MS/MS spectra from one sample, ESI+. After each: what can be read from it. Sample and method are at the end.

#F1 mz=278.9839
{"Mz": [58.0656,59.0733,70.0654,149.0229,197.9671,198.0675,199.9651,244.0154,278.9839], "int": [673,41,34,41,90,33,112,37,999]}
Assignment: By mass alone: 58.0656 C3H8N+. Ranked ion formulas (unconfirmed): C8H8ClN2O5S+ (score 0.12, explains 59%). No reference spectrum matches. Eluted at 2.1 min.

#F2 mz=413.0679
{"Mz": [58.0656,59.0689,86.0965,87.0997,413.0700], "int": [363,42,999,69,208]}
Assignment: By mass alone: 86.0965 C5H12N+, 58.0656 C3H8N+. Ranked ion formulas (unconfirmed): C12H17N2O14+ (score 0.27, explains 66%). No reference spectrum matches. Eluted at 2.0 min.

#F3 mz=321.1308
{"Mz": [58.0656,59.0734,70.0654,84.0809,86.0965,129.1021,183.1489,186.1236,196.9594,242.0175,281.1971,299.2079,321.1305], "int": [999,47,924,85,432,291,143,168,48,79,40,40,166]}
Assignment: By mass alone: 129.1021 C6H13N2O+, 86.0965 C5H12N+, 84.0809 C5H10N+, 70.0654 C4H8N+, 58.0656 C3H8N+. Ranked ion formulas (unconfirmed): C13H17N6O4+ (score 0.39, explains 74%). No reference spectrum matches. Eluted at 2.0 min.

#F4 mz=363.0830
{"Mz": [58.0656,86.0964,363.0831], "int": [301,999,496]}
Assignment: By mass alone: 86.0964 C5H12N+, 58.0656 C3H8N+. Ranked ion formulas (unconfirmed): C16H15N2O8+ (score 0.15, explains 80%). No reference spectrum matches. Eluted at 2.1 min.

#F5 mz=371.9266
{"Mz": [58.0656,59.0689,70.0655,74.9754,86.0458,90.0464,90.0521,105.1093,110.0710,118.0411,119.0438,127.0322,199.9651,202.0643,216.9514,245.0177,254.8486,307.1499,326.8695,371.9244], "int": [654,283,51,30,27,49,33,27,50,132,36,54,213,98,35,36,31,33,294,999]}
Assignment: Neutral losses: C2H7N to 326.8695. By mass alone: 110.0710 C5H8N3+, 70.0655 C4H8N+, 58.0656 C3H8N+. No formula scored well. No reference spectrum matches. Eluted at 2.1 min.

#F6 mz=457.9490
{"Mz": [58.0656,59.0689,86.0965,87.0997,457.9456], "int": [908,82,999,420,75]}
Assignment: By mass alone: 86.0965 C5H12N+, 58.0656 C3H8N+. No formula scored well. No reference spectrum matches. Eluted at 2.0 min.

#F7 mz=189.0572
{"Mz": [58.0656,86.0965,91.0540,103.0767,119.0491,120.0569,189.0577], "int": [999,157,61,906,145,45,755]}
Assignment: No formula scored well. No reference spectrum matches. Eluted at 2.1 min.

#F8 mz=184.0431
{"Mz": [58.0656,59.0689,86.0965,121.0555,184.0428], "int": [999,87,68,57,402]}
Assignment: By mass alone: 58.0656 C3H8N+. Ranked ion formulas (unconfirmed): C8H10NO2S+ (score 0.41, explains 44%). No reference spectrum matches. Eluted at 2.1 min.

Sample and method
Source given for the study: environmental samples
MS platform: Q Exactive
Preparation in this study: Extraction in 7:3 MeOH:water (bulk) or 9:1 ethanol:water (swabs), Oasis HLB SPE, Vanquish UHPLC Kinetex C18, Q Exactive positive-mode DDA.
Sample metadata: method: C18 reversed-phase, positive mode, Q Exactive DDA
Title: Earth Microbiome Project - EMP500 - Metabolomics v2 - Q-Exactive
